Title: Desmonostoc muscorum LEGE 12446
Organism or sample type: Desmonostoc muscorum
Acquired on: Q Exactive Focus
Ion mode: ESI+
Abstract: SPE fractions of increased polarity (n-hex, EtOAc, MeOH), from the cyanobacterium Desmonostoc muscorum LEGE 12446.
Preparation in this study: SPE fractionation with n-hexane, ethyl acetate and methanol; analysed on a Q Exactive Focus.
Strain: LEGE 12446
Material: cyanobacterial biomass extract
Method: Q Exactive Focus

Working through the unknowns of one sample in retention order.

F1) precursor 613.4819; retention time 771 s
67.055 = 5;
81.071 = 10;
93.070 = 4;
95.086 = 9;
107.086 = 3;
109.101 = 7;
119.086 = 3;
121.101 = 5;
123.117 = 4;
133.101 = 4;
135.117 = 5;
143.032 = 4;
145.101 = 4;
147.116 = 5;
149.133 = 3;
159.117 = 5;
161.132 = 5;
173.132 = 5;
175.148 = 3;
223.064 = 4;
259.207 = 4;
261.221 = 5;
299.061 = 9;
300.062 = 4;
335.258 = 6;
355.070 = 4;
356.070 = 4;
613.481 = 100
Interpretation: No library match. Formula: undetermined. By mass alone: 149.133 C11H17+, 121.101 C9H13+, 119.086 C9H11+, 109.101 C8H13+, 107.086 C8H11+, 95.086 C7H11+, 93.070 C7H9+, 81.071 C6H9+, 67.055 C5H7+.

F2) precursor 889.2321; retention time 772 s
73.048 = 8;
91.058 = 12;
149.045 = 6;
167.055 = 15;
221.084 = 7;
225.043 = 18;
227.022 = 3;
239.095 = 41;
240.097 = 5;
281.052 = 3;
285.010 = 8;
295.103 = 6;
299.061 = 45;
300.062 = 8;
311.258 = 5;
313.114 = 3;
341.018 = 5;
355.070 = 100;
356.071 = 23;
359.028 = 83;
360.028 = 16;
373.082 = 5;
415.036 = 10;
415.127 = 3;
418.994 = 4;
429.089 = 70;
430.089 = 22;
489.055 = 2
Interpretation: Likely siloxane background ion. Estimated probability 0.95.

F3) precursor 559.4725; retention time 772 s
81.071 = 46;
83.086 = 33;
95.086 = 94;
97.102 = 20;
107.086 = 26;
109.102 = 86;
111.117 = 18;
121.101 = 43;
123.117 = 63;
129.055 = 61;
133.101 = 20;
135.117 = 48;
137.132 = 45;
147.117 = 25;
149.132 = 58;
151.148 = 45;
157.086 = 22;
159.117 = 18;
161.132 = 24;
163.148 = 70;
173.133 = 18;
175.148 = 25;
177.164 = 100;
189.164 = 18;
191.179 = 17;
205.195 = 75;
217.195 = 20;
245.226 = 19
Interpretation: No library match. Formula: undetermined. By mass alone: 111.117 C8H15+, 109.102 C8H13+, 107.086 C8H11+, 97.102 C7H13+, 95.086 C7H11+, 83.086 C6H11+, 81.071 C6H9+.

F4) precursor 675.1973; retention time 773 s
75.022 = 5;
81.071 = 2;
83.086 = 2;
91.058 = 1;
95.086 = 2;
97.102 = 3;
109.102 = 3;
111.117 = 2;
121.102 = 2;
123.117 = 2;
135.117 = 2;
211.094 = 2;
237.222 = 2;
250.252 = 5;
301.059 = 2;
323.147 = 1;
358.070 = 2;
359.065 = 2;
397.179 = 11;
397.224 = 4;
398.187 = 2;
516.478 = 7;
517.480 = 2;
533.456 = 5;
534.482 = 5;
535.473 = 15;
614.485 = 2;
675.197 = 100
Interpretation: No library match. Formula: undetermined. By mass alone: 135.117 C10H15+, 123.117 C9H15+, 121.102 C9H13+, 111.117 C8H15+, 109.102 C8H13+, 97.102 C7H13+, 95.086 C7H11+, 83.086 C6H11+, 81.071 C6H9+.

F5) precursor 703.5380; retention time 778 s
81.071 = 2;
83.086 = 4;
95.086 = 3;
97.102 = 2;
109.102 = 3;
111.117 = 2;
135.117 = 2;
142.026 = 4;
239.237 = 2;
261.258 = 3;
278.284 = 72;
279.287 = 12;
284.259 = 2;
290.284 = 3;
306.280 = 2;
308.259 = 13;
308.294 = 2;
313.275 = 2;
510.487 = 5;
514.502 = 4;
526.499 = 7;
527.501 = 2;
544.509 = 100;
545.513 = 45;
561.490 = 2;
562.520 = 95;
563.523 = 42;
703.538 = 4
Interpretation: Tentative composition C38H76N2O7P+.

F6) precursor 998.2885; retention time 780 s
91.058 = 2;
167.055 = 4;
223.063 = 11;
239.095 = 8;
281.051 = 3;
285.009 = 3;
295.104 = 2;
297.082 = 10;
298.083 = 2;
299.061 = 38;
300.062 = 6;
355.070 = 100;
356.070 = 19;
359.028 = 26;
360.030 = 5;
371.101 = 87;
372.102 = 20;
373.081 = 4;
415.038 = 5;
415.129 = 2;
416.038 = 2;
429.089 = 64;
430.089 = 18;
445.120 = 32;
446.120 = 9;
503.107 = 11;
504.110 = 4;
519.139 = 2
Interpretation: Likely siloxane background ion. Estimated probability 0.95.

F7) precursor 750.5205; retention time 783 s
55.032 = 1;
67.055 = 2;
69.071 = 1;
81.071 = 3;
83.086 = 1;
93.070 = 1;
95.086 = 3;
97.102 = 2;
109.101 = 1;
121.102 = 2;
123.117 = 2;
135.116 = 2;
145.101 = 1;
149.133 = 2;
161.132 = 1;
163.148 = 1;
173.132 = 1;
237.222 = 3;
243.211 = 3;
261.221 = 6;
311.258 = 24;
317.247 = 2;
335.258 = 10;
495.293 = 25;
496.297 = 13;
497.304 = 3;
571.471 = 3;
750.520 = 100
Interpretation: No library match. Formula: undetermined. By mass alone: 121.102 C9H13+, 109.101 C8H13+, 97.102 C7H13+, 95.086 C7H11+, 81.071 C6H9+, 67.055 C5H7+.

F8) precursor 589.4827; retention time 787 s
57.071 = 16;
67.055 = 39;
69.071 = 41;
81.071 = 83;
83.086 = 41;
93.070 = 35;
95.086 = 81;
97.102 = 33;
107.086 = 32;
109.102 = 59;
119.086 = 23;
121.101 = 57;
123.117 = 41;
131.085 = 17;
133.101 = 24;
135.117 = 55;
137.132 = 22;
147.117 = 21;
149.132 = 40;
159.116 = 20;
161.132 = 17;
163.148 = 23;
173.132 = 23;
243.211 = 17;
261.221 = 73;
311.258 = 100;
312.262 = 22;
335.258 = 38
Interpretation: Ion formula C37H65O5+; adduct and structure open. Likely class: Glycerolipids. Estimated probability 0.95.
Assigned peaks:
57.071 C4H9+
67.055 C5H7+
69.071 C5H9+
81.071 C6H9+
83.086 C6H11+
93.070 C7H9+
95.086 C7H11+
97.102 C7H13+
107.086 C8H11+
109.102 C8H13+
119.086 C9H11+
121.101 C9H13+
123.117 C9H15+
131.085 C10H11+
133.101 C10H13+
135.117 C10H15+
137.132 C10H17+
147.117 C11H15+
149.132 C11H17+

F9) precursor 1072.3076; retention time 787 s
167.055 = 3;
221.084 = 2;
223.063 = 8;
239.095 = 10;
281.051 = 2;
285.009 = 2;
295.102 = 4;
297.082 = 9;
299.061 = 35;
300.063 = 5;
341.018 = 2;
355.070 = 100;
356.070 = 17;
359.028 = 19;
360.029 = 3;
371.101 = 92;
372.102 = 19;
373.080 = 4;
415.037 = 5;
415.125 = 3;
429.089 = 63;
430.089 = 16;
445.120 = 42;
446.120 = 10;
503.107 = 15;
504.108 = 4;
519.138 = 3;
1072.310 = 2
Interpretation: Likely siloxane background ion. Estimated probability 0.95.

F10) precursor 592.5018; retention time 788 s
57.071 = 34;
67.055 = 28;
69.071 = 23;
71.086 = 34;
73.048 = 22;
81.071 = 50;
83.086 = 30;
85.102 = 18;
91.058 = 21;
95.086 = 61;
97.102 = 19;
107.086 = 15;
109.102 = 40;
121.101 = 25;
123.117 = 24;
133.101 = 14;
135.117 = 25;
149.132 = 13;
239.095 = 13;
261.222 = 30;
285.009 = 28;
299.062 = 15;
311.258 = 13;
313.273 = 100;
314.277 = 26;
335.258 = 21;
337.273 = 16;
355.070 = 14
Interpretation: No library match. Formula: undetermined. By mass alone: 109.102 C8H13+, 107.086 C8H11+, 97.102 C7H13+, 95.086 C7H11+, 85.102 C6H13+, 83.086 C6H11+, 81.071 C6H9+, 71.086 C5H11+, 69.071 C5H9+.

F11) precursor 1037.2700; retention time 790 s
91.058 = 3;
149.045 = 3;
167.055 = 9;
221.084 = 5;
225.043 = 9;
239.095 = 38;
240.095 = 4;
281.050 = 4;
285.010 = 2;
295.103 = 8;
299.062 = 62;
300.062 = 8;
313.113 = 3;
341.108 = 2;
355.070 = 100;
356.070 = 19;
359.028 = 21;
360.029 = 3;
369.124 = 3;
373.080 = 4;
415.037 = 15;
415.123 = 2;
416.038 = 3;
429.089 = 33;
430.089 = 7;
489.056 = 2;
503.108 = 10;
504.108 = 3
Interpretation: Likely siloxane background ion. Estimated probability 0.95.

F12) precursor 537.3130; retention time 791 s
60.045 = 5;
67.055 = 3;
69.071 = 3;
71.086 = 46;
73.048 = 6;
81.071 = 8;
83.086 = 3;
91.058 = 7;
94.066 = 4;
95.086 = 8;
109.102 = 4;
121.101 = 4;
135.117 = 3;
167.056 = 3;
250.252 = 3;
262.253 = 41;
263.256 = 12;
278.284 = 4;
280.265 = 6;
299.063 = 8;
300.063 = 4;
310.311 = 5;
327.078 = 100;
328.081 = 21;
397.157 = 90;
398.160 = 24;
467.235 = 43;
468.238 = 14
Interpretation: Tentative composition C33H46O4P+. This spectrum alone may not be enough to confirm it.

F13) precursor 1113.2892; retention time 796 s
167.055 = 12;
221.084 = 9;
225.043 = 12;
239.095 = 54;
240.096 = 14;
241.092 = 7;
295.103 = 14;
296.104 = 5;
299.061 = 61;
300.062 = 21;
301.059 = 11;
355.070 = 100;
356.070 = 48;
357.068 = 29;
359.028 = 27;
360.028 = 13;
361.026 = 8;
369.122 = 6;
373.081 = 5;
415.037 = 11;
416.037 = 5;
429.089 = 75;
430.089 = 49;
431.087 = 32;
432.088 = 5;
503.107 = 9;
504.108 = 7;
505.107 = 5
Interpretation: Likely siloxane background ion. Estimated probability 0.95.

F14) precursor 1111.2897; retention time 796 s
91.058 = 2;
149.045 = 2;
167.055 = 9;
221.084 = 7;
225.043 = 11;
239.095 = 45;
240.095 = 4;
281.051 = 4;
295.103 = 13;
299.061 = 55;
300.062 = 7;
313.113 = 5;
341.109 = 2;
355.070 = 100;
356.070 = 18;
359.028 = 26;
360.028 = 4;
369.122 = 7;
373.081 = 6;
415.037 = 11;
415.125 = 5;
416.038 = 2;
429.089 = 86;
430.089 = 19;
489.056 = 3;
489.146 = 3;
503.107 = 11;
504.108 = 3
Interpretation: Likely siloxane background ion. Estimated probability 0.95.

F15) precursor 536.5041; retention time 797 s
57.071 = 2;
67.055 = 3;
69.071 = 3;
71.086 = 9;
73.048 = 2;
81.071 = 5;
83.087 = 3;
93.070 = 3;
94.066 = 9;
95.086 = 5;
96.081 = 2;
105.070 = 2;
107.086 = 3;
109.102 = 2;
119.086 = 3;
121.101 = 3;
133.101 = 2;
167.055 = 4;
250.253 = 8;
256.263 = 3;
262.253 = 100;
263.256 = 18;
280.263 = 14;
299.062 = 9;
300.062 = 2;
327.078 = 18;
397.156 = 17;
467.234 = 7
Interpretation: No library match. Formula: undetermined. By mass alone: 94.066 C6H8N+, 71.086 C5H11+.
